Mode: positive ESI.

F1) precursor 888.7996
- 157.1220 | 3
- 264.2649 | 24
- 337.2777 | 8
- 538.5417 | 6
- 565.5162 | 16 C36H69O4+
- 573.4826 | 10
- 575.4738 | 5
- 575.5140 | 28
- 577.5212 | 47 C37H69O4+
- 579.5267 | 4
- 579.5499 | 12
- 587.4910 | 16 C37H65NO4+•
- 587.5119 | 9
- 589.5154 | 28 C38H69O4+
- 591.5346 | 49 C38H71O4+
- 593.5567 | 6
- 601.5150 | 26 C39H69O4+
- 603.5316 | 55 C39H71O4+
- 605.5517 | 21 C39H73O4+
- 614.6160 | 26
- 615.5297 | 10
- 615.5417 | 9
- 628.5447 | 6
- 632.4972 | 5
- 870.8649 | 100
- 871.7488 | 6
- 871.9008 | 7
- 876.7962 | 7
Result: Ion formula C56H106NO6+; adduct and structure open. Elutes at 635 s.

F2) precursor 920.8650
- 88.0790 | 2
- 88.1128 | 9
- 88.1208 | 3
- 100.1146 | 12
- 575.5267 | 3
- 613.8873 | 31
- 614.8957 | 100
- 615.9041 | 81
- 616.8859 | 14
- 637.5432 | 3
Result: Best ion formula, uncertain: C58H114NO6+. This scan alone may not settle the call. Elutes at 637 s.

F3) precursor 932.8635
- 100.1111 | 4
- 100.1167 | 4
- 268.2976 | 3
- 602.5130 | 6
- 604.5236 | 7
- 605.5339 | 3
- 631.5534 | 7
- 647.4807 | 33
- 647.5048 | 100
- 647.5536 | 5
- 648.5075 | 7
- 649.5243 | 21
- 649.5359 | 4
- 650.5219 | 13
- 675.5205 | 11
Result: Best ion formula, uncertain: C59H114NO6+. Elutes at 637 s.

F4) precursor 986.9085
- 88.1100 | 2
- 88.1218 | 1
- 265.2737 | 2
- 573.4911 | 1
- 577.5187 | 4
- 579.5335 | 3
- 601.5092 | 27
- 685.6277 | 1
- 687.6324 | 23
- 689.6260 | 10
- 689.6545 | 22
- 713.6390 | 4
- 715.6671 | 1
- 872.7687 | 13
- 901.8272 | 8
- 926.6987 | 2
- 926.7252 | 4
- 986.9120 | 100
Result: Ion formula C63H120NO6+; adduct and structure open. Elutes at 682 s.

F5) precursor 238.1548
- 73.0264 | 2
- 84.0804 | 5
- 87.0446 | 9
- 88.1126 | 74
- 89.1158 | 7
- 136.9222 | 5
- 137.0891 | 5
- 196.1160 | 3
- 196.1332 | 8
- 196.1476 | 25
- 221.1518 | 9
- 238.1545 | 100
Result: By mass alone: 88.1126 C5H14N+, 87.0446 C4H7O2+, 84.0804 C5H10N+. Elutes at 1073 s.

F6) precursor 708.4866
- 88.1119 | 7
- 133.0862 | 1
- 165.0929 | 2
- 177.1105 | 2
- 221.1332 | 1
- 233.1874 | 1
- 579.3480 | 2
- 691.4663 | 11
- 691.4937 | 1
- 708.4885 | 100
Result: By mass alone: 133.0862 C6H13O3+, 88.1119 C5H14N+. Elutes at 1079 s.

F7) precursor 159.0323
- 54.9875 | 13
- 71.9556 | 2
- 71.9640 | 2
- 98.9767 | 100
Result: Likely inorganic or metal-containing ion. Elutes at 1081 s.

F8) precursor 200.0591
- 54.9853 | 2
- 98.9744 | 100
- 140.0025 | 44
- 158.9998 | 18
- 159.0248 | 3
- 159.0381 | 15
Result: Likely calcium adduct ion: CaC7H14NO3+. Elutes at 1081 s.

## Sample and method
Organism: Rattus norvegicus
Study design: Rats selectively bred for low (LCR) or high (HCR) running capacity were sampled at rest or after 10 minutes of exercise. Mitochondria isolated from gastrocnemius muscle were profiled by lipidomics-style LC-MS. The design compares exercise versus rest and the two lines.
Method: positive mode
Material: isolated skeletal muscle mitochondria (gastrocnemius)
Treatment: 10 minutes exercise
Strain: high capacity runner (HCR)
Project: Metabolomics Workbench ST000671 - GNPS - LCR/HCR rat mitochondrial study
